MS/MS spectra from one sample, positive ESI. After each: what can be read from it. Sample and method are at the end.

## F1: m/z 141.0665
123.0557 100 C6H7N2O+ loss of H2O
100.0245 59
141.0665 41 C6H9N2O2+ precursor
81.0450 26 C4H5N2+ (piece *Cc1c[nH]cn1)
82.0140 24
95.0605 21 C5H7N2+ loss of CH2O2
118.0353 14
79.0181 8 C5H3O+ loss of CH6N2O
124.0591 7
101.0253 7
102.0220 4
128.0197 3
88.0234 3
83.0149 3
-> [M+H]+ of C6H8N2O2, probably imidazole propionate, O=C(O)CCc1c[nH]cn1. Class: Azoles. Retention time: 16 s.
Candidates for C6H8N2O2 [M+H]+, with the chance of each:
  imidazole propionate, O=C(O)CCc1c[nH]cn1: 75%
  2-(1,2-dihydropyrazin-2-yl)acetic acid, O=C(O)CC1C=NC=CN1: 9%
  none of these: 16%

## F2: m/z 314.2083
278.1868 100 C15H24N3O2+ loss of 2 H2O
126.0919 65 C7H12NO+
193.1345 48 C11H17N2O+
70.0655 39 C4H8N+
124.0762 24 C7H10NO+
296.1973 21 C15H26N3O3+ loss of H2O
143.1184 19 C7H15N2O+
279.1903 19
84.0810 18 C5H10N+
260.1762 13 C15H22N3O+ loss of 3 H2O
86.0966 12 C5H12N+
209.1291 12 C11H17N2O2+
72.0812 8 C4H10N+
154.0867 8 C8H12NO2+
-> Best ion formula, uncertain: C15H28N3O4+. Retention time: 23 s.

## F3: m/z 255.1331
255.1335 100 C10H20N2NaO4+ precursor
72.0812 71 C4H10N+
84.0810 60 C5H10N+
86.0966 46 C5H12N+
210.1134 37
70.0655 35 C4H8N+
127.0396 31 C6H7O3+
110.0717 25
126.0556 20 C6H8NO2+
130.0869 19 C6H12NO2+
142.0478 16 C4H9NNaO3+
156.0771 16
192.1026 14
115.0507 13 C4H7N2O2+
-> Best ion formula, uncertain: C10H20N2NaO4+. This scan alone may not settle the call. Retention time: 40 s.

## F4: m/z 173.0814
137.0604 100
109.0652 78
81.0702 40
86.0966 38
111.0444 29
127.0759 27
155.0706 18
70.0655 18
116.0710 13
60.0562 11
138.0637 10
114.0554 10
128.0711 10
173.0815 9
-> Losses from the precursor: H2O to 155.0706, 2 H2O to 137.0604, CH2O2 to 127.0759, CH2O2 + H2O to 109.0652. Fragments with one fitting formula: 155.0706 C8H11O3+, 128.0711 C6H10NO2+, 127.0759 C7H11O2+, 116.0710 C5H10NO2+, 114.0554 C5H8NO2+, 111.0444 C6H7O2+, 109.0652 C7H9O+, 81.0702 C6H9+, 70.0655 C4H8N+. Retention time: 44 s.

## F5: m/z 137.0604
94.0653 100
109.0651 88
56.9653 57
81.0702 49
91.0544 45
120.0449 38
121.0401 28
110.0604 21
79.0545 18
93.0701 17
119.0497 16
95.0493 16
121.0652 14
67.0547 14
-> The ion is C8H9O2+. Retention time: 45 s.

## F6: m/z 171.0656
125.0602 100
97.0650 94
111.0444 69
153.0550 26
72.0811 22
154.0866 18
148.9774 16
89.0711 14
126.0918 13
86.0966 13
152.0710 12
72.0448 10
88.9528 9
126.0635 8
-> Losses from the precursor: H2O to 153.0550, CH2O2 to 125.0602, C2H4O2 to 111.0444, C2H2O3 to 97.0650. Fragments with one fitting formula: 153.0550 C8H9O3+, 125.0602 C7H9O2+, 111.0444 C6H7O2+, 97.0650 C6H9O+, 89.0711 C3H9N2O+. Retention time: 56 s.

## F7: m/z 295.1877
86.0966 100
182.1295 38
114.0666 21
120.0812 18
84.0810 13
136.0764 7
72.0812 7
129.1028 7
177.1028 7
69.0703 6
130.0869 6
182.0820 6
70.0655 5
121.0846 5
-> Fragments with one fitting formula: 130.0869 C6H12NO2+, 129.1028 C6H13N2O+, 114.0666 C4H8N3O+, 86.0966 C5H12N+, 84.0810 C5H10N+, 72.0812 C4H10N+, 70.0655 C4H8N+, 69.0703 C5H9+. Retention time: 67 s.

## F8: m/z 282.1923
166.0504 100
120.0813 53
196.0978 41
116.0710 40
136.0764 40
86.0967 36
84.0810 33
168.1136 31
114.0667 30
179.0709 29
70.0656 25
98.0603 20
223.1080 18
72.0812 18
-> Fragments with one fitting formula: 168.1136 C8H14N3O+, 114.0667 C4H8N3O+, 86.0967 C5H12N+, 84.0810 C5H10N+, 72.0812 C4H10N+, 70.0656 C4H8N+. Retention time: 72 s.

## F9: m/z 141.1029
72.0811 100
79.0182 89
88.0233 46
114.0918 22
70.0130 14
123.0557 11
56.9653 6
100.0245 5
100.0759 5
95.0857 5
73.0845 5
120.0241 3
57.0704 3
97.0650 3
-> Ion C7H13N2O+, likely [M+H]+ of C7H12N2O; structure open. Some main peaks are unassigned, so the spectrum may be mixed. Retention time: 73 s.

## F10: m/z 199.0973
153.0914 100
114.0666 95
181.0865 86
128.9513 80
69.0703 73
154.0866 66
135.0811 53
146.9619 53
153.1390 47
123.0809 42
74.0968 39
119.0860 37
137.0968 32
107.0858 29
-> Losses from the precursor: H2O to 181.0865, CH2O2 to 153.0914, CH2O2 + H2O to 135.0811. Fragments with one fitting formula: 154.0866 C8H12NO2+, 137.0968 C9H13O+, 135.0811 C9H11O+, 123.0809 C8H11O+, 119.0860 C9H11+, 107.0858 C8H11+, 69.0703 C5H9+. Retention time: 74 s.

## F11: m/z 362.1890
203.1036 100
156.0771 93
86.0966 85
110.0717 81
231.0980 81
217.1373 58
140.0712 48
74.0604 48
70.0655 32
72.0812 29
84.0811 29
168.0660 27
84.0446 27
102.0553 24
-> Fragments with one fitting formula: 156.0771 C6H10N3O2+, 140.0712 C7H10NO2+, 110.0717 C5H8N3+, 102.0553 C4H8NO2+, 86.0966 C5H12N+, 84.0811 C5H10N+, 84.0446 C4H6NO+, 74.0604 C3H8NO+, 72.0812 C4H10N+, 70.0655 C4H8N+. Retention time: 79 s.

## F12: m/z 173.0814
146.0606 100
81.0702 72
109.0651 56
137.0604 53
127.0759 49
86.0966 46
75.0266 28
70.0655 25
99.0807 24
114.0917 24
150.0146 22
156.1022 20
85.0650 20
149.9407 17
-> Losses from the precursor: 2 H2O to 137.0604, CH2O2 to 127.0759, CH2O2 + H2O to 109.0651, C2H2O3 to 99.0807. Fragments with one fitting formula: 127.0759 C7H11O2+, 109.0651 C7H9O+, 99.0807 C6H11O+, 85.0650 C5H9O+, 81.0702 C6H9+, 70.0655 C4H8N+. Retention time: 83 s.

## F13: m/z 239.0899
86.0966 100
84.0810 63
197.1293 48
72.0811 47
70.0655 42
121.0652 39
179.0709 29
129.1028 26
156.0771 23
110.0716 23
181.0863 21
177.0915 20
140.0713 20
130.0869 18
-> Fragments with one fitting formula: 156.0771 C6H10N3O2+, 130.0869 C6H12NO2+, 129.1028 C6H13N2O+, 121.0652 C8H9O+, 110.0716 C5H8N3+, 86.0966 C5H12N+, 84.0810 C5H10N+, 72.0811 C4H10N+, 70.0655 C4H8N+. Retention time: 83 s.

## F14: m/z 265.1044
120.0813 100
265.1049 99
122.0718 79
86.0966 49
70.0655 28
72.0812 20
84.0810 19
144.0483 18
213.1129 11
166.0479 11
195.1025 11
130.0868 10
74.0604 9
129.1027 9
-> Fragments with one fitting formula: 130.0868 C6H12NO2+, 129.1027 C6H13N2O+, 122.0718 C6H8N3+, 86.0966 C5H12N+, 84.0810 C5H10N+, 74.0604 C3H8NO+, 72.0812 C4H10N+, 70.0655 C4H8N+. Retention time: 87 s.

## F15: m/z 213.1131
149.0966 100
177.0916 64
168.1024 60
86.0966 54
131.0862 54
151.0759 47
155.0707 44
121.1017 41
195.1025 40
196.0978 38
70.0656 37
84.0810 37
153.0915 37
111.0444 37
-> Losses from the precursor: H2O to 195.1025, 2 H2O to 177.0916, C2H4O2 to 153.0915, CH2O2 + H2O to 149.0966. Fragments with one fitting formula: 155.0707 C8H11O3+, 151.0759 C9H11O2+, 149.0966 C10H13O+, 111.0444 C6H7O2+, 84.0810 C5H10N+, 70.0656 C4H8N+. Retention time: 89 s.

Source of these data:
Species: Mus musculus
Instrument: Q Exactive
Run details: material: feces
Data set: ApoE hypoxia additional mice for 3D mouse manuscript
